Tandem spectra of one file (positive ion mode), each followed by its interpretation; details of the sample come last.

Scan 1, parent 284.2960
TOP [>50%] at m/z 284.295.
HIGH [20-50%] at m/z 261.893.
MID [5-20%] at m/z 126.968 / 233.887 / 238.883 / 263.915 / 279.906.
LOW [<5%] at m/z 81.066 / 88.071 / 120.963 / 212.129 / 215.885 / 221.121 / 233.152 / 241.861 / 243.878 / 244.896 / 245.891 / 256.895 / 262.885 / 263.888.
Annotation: Best ion formula, uncertain: C18H38NO+. This scan alone may not settle the call. Observed at 5.5 min.

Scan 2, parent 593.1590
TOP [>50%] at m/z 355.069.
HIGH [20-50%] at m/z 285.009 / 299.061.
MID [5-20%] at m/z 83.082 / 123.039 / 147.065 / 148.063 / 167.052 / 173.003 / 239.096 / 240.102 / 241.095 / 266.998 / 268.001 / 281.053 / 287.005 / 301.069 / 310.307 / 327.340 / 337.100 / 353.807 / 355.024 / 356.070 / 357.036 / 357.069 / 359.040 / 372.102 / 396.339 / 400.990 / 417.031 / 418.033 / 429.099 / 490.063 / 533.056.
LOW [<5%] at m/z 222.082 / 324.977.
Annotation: Reads as siloxane background ion. This scan alone may not settle the call. Confidence 0.93. Observed at 5.7 min.

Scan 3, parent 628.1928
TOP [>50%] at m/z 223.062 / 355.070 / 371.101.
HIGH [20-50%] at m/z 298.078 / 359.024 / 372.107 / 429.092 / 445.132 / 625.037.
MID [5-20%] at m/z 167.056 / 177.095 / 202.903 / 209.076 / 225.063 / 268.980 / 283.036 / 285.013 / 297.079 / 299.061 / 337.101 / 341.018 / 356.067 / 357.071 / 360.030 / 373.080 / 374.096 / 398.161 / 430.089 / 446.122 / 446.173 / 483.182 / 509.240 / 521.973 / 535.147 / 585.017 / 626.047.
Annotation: Best ion formula, uncertain: C27H34NO16+. This scan alone may not settle the call. Confidence 0.81. Observed at 5.8 min.
Peaks:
- 535.147 C25H27O13+ (C2H7NO3 lost)
- 483.182 C23H31O11+ (C4H3NO5 lost)
- 446.122 C25H20NO7+ (C2H14O9 lost)
- 445.132 C19H25O12+ (C8H9NO4 lost)
- 359.024 C13H11O12+
- 356.067 C7H18NO15+
- 355.070 C8H19O15+
- 341.018 C6H13O16+
- 299.061 C9H15O11+
- 298.078 C9H16NO10+
- 297.079 C10H17O10+
- 167.056 C5H11O6+

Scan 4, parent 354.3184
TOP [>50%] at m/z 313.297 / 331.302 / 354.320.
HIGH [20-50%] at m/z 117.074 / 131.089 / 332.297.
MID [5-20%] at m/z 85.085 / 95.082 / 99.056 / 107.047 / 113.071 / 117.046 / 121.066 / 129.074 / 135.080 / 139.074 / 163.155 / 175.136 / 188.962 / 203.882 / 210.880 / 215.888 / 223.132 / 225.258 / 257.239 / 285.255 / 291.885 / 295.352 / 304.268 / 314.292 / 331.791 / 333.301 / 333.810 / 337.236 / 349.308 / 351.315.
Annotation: No confident match or formula. Observed at 5.8 min.

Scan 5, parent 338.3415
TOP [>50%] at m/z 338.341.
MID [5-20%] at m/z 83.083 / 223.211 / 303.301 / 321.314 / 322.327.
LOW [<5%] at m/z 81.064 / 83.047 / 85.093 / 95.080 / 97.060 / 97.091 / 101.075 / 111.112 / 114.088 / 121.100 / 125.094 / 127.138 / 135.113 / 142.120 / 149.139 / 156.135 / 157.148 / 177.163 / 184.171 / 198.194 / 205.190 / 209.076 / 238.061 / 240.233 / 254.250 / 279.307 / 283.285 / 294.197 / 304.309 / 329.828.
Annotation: C22H44NO+; most likely C22H43NO as [M+H]+. No structure assigned. Observed at 5.9 min.

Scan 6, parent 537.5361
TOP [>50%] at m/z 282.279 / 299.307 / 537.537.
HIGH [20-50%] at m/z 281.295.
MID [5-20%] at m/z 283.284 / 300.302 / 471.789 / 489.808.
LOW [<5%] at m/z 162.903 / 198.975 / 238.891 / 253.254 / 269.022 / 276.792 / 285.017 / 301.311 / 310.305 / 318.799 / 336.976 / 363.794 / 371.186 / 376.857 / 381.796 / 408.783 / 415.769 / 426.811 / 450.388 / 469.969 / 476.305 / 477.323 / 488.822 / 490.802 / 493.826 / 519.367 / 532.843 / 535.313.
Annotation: Best ion formula, uncertain: C34H69N2O2+. Confidence 0.57. Observed at 6.0 min.
Ranked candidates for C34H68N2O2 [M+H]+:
- N-[2-(hexadecanoylamino)ethyl]hexadecanamide, CCCCCCCCCCCCCCCC(=O)NCCNC(=O)CCCCCCCCCCCCCCC 0.32
- none of these 0.68
Peaks:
- 537.537 precursor
- 299.307 C18H39N2O+
- 282.279 C18H36NO+
- 281.295 C18H37N2+
- 253.254 C17H33O+

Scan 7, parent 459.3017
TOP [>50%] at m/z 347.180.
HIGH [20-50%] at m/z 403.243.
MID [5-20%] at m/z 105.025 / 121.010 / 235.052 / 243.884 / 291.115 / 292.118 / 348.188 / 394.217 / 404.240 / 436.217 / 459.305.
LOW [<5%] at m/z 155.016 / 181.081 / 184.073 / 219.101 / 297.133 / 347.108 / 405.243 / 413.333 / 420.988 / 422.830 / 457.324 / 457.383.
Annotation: Best ion formula, uncertain: C30H39N2O2+. This scan alone may not settle the call. Some main peaks are unassigned, so the spectrum may be mixed. Observed at 6.0 min.

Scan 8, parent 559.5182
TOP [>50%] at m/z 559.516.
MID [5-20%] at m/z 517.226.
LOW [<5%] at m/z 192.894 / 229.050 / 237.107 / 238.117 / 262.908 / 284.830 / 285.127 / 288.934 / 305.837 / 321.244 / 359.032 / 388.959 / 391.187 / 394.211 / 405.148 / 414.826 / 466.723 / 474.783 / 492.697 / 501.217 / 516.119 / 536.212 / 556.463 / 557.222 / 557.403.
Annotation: Composition C34H68N2NaO2+; not identified further. This ion alone may not settle the call. Observed at 6.0 min.

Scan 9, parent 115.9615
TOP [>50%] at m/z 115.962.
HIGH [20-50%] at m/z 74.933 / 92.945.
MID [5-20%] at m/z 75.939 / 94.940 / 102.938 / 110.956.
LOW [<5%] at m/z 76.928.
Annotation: Reads as inorganic or metal-containing ion. Confidence 0.80. Observed at 6.0 min.

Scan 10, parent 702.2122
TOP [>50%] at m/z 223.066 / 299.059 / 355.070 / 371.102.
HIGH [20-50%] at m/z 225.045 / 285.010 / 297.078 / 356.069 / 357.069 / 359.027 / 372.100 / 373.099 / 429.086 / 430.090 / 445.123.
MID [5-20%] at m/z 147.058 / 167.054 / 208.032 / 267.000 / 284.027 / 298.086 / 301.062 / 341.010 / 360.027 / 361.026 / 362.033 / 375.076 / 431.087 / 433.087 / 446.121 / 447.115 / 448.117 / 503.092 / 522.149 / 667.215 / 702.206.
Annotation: Reads as siloxane background ion. Confidence 0.95. Observed at 6.1 min.

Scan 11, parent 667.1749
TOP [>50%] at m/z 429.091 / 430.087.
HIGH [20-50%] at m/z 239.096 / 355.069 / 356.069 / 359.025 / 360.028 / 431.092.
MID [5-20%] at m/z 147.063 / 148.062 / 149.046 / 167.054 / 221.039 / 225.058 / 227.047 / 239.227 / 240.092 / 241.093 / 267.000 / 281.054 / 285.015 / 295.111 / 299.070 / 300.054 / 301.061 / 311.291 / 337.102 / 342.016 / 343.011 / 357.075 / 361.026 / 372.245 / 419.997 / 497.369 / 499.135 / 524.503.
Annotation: Reads as siloxane background ion. This scan alone may not settle the call. Confidence 0.93. Observed at 6.1 min.

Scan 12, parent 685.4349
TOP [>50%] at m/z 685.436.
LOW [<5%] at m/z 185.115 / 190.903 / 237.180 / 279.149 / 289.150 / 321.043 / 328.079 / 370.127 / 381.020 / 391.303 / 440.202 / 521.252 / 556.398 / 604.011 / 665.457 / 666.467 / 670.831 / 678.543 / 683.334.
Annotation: Composition C42H63NaO4P+; not identified further. This ion alone may not settle the call. Observed at 6.3 min.

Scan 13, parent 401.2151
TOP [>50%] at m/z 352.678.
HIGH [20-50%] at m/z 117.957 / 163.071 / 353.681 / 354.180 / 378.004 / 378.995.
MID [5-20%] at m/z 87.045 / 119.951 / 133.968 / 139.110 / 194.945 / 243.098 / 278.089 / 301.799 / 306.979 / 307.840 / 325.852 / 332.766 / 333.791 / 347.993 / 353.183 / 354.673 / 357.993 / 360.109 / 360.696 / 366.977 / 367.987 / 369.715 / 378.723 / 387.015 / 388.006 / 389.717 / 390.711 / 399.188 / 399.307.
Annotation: No annotation. Observed at 6.3 min.

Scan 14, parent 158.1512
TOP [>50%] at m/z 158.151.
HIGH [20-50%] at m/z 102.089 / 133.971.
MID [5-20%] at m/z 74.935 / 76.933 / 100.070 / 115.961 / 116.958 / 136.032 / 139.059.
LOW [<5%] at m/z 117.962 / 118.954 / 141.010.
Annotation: Reads as inorganic or metal-containing ion. This scan alone may not settle the call. Confidence 0.74. Observed at 6.3 min.

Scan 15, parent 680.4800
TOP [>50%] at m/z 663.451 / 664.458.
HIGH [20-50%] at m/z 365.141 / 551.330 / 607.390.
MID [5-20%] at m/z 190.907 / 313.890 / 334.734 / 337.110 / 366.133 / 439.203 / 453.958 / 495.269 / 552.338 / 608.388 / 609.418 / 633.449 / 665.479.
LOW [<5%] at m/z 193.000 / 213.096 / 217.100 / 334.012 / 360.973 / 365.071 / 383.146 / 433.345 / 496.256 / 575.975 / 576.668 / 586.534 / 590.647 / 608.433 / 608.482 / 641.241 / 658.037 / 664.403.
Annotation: Likely Tris(2,4-di-tert-butylphenyl)phosphate, CC(C)(C)c1ccc(OP(=O)(Oc2ccc(C(C)(C)C)cc2C(C)(C)C)Oc2ccc(C(C)(C)C)cc2C(C)(C)C)c(C(C)(C)C)c1 (C42H63O4P, [M+NH4]+). Confidence 0.82. Observed at 6.4 min.
Ranked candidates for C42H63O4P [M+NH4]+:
- Tris(2,4-di-tert-butylphenyl)phosphate, CC(C)(C)c1ccc(OP(=O)(Oc2ccc(C(C)(C)C)cc2C(C)(C)C)Oc2ccc(C(C)(C)C)cc2C(C)(C)C)c(C(C)(C)C)c1 0.82
- none of these 0.18
Peaks:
- 663.451 C42H64O4P+ (NH3 lost)
- 608.388 C37H55NO4P+ (C5H12 lost)
- 607.390 C38H56O4P+ (C4H11N lost)
- 551.330 C34H48O4P+ (C8H19N lost)
- 439.203 C26H32O4P+
- 217.100 C17H13+

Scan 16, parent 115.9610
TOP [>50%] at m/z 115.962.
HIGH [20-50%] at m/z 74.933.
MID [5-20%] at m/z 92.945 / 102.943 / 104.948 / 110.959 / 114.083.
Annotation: Reads as inorganic or metal-containing ion. Confidence 0.80. Observed at 6.7 min.

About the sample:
Acquired on: maXis
Study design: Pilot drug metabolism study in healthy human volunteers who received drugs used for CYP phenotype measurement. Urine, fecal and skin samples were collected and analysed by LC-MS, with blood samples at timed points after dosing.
Run type: blank
Data set: DrugMetabolism
